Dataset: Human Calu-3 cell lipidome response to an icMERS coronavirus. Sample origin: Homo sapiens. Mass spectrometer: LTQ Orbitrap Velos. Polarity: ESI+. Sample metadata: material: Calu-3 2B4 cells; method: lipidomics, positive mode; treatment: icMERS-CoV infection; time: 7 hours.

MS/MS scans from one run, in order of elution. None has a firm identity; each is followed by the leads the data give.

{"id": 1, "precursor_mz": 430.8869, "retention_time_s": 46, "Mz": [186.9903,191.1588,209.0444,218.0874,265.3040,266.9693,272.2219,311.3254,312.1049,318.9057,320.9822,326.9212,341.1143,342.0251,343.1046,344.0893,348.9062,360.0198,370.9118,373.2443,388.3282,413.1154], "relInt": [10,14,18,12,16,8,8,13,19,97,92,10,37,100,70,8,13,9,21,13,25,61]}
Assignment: Likely inorganic or metal-containing ion. This scan alone may not settle the call.

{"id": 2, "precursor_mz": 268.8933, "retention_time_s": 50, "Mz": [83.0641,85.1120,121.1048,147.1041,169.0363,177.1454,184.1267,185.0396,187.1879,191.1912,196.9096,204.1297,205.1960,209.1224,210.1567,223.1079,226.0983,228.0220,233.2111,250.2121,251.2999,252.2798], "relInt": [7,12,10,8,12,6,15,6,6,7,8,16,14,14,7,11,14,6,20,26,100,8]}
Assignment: Likely inorganic or metal-containing ion. This scan alone may not settle the call.

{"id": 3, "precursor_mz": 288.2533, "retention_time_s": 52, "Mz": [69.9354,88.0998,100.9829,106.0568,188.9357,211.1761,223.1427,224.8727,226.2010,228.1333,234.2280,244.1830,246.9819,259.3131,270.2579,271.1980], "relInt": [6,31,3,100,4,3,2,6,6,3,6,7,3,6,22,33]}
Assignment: Best ion formula, uncertain: C16H34NO3+. This scan alone may not settle the call. Some main peaks are unassigned, so the spectrum may be mixed.

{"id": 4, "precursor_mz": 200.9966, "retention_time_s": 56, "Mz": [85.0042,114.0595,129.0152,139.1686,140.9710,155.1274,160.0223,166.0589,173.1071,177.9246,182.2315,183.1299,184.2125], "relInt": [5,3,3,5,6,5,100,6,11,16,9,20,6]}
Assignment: Likely inorganic or metal-containing ion. This scan alone may not settle the call.

{"id": 5, "precursor_mz": 282.2791, "precursor_charge": "1+", "retention_time_s": 63, "Mz": [95.0854,97.1011,100.0757,109.1012,111.0804,111.1168,114.0915,121.1014,123.1170,125.0960,128.1071,135.1172,139.1122,142.1229,149.1328,156.1385,163.1485,177.1642,184.1702,247.2426,265.2531,282.2796], "relInt": [10,13,7,9,4,10,11,6,4,6,9,12,4,6,12,4,8,5,5,33,31,100], "ann": ["C7H11+","C7H13+","C5H10NO+","C8H13+","C7H11O+","C8H15+","C6H12NO+","C9H13+","C9H15+","C8H13O+","C7H14NO+","C10H15+","C9H15O+","C8H16NO+","C11H17+","C9H18NO+","","","C11H22NO+ (loss of C7H14)","C18H31+ (loss of H2O + NH3)","C18H33O+ (loss of NH3)","C18H36NO+ precursor"]}
Assignment: Tentatively the lipid FA 18:1 amide (C18H35NO, [M+H]+).

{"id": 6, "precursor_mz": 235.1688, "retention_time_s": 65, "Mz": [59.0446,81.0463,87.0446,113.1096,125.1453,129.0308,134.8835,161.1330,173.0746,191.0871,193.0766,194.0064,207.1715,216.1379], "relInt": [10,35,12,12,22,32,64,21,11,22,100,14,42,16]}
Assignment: Best ion formula, uncertain: C15H23O2+. This scan alone may not settle the call. Some main peaks are unassigned, so the spectrum may be mixed.

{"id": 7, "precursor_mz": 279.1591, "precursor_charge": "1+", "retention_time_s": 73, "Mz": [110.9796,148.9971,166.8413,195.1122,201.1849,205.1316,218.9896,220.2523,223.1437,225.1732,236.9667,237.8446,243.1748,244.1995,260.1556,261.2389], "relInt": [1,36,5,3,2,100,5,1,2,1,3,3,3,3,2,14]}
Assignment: Ion formula C16H23O4+; adduct and structure open. This scan alone may not settle the call. Some main peaks are unassigned, so the spectrum may be mixed.

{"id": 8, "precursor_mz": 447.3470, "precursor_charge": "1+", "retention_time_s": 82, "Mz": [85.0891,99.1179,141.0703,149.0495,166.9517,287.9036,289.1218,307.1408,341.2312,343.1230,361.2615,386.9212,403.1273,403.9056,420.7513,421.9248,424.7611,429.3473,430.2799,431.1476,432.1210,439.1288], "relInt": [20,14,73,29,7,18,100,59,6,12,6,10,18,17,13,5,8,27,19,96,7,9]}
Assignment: Best ion formula, uncertain: C28H47O4+. This scan alone may not settle the call. Some main peaks are unassigned, so the spectrum may be mixed.
